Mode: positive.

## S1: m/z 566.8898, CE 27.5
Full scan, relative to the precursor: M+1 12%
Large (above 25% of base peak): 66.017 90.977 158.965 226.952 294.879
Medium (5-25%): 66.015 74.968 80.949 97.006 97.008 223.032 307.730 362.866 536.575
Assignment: Likely inorganic or metal-containing ion. Confidence 0.80. RT 0.2 min.

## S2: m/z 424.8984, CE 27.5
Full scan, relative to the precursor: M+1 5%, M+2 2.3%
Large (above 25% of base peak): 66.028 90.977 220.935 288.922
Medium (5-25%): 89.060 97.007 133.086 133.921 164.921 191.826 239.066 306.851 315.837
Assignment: Likely inorganic or metal-containing ion. Confidence 0.80. RT 0.1 min.

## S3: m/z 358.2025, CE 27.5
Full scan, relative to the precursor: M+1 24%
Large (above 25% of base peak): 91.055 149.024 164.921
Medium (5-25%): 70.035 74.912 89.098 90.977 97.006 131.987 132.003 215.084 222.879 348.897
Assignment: Tentative composition C21H28NO4+. A better scan would help confirm this. Much of the strong signal is not assigned to this ion. RT 0.2 min.

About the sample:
Species: Homo sapiens
Mass spectrometer: Thermo Q Exactive Orbitrap
Preparation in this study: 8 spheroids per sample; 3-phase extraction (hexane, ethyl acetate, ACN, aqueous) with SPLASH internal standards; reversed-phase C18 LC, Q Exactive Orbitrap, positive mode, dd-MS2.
Sample: treatment: adipogenic differentiation cocktail; material: Adipocyte spheroids; extract: ACN phase; method: ACN phase; reversed phase C18; positive mode; time: day 12; strain: TERT-hWA
Study: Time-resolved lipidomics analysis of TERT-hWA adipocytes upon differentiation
